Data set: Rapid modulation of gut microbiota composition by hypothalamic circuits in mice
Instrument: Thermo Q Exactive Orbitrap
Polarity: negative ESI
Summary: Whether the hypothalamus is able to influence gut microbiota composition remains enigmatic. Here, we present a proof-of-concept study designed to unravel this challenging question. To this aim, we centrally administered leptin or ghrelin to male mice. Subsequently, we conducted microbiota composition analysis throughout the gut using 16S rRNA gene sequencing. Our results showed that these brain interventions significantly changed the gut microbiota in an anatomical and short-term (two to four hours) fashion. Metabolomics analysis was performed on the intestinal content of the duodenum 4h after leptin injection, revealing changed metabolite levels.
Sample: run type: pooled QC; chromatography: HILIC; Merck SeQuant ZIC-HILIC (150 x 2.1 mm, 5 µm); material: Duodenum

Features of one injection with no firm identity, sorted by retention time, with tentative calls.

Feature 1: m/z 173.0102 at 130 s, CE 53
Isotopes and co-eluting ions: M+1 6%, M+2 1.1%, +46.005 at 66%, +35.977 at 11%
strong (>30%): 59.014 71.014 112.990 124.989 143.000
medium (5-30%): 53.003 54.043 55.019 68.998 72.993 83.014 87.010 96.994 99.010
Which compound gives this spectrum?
Neutral losses: CH2O to 143.000, C2H4O2 to 112.990, C2H2O3 to 99.010, C3H2O3 to 87.010. By mass alone: 83.014 C4H3O2-, 72.993 C2HO3-, 71.014 C3H3O2-, 59.014 C2H3O2-, 55.019 C3H3O-.

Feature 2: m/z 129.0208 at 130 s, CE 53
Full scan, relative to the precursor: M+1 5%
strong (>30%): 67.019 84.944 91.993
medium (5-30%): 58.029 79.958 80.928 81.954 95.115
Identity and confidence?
Likely inorganic or metal-containing ion.

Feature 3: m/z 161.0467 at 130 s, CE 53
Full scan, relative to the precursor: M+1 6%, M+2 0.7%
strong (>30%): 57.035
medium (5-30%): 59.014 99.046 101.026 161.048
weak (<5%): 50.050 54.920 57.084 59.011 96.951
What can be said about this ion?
By mass alone: 59.014 C2H3O2-, 57.035 C3H5O-.

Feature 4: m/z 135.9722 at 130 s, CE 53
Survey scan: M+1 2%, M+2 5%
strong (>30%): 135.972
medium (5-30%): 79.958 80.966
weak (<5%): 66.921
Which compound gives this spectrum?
Likely inorganic or metal-containing ion. This scan alone may not settle the call.

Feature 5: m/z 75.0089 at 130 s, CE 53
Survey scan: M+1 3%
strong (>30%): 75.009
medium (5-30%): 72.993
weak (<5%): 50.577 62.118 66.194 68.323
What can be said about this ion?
Composition C2H3O3-; not identified further. This scan alone may not settle the call.

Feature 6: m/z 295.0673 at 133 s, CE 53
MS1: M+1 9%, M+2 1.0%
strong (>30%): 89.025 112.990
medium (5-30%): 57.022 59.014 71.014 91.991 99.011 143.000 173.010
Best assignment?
C10H15O10-; most likely C10H16O10 as [M-H]-. No structure assigned.
Peak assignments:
  59.014 C2H3O2-
  71.014 C3H3O2-
  89.025 C3H5O3-

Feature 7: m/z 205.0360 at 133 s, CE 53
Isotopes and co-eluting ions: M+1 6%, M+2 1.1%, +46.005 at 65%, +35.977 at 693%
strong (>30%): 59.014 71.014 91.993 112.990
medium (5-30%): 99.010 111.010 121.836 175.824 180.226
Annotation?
Best ion formula, uncertain: C7H9O7-. This scan alone may not settle the call. Some main peaks are unassigned, so the spectrum may be mixed.

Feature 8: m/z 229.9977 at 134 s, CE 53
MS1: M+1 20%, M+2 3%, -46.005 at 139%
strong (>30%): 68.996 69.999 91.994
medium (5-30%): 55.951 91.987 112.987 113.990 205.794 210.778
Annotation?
Best ion formula, uncertain: C4H3F6O4-. What was isolated is the M+1 isotope of that ion.

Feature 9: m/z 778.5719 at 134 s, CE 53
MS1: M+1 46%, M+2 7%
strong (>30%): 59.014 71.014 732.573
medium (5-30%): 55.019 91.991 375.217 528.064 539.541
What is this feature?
Likely the lipid HexCer 34:0;O4 (C40H79NO10, [M+HCOO]-).
Peak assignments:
  55.019 C3H3O-
  59.014 C2H3O2-
  71.014 C3H3O2-
  539.541 C35H71O3-

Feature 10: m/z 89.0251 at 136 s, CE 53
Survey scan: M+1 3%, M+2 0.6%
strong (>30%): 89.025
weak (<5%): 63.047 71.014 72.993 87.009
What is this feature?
C3H5O3-; most likely C3H6O3 as [M-H]-. No structure assigned.
Candidates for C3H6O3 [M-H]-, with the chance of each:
  Lactic acid, CC(O)C(=O)O 0.24
  1,1-dihydroxypropan-2-one, CC(=O)C(O)O 0.08
  Dihydroxyacetone, O=C(CO)CO 0.06
  prop-2-ene-1,1,2-triol, C=C(O)C(O)O 0.05
  3,3-dihydroxypropanal, O=CCC(O)O 0.04
  not listed 0.53
Peak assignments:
  71.014 C3H3O2- loss of H2O
  72.993 C2HO3- loss of CH4
  89.025 precursor

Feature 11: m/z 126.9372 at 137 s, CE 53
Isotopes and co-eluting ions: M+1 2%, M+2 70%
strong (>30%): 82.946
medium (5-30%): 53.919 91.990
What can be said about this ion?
Likely inorganic or metal-containing ion. This scan alone may not settle the call.

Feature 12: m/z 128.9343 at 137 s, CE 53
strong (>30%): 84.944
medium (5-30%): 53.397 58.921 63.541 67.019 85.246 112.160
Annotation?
Likely inorganic or metal-containing ion. This scan alone may not settle the call. The spectrum may be mixed.

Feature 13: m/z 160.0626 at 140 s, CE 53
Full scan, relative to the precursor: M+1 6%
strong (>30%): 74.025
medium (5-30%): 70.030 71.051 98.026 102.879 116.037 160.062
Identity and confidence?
By mass alone: 74.025 C2H4NO2-, 71.051 C4H7O-, 70.030 C3H4NO-.

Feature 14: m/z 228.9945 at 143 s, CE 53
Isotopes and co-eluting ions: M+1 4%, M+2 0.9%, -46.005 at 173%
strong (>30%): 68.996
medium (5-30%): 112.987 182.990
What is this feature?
Best ion formula, uncertain: C4H3F6O4-.
Peak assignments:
  68.996 CF3-
  182.990 C3HF6O2- loss of CH2O2

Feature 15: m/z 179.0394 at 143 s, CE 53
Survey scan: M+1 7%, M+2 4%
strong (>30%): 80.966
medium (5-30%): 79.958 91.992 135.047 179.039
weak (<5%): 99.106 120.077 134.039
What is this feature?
Likely inorganic or metal-containing ion.

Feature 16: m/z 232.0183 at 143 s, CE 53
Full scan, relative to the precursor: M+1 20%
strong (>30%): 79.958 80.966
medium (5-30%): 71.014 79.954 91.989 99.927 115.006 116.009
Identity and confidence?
Likely inorganic or metal-containing ion.
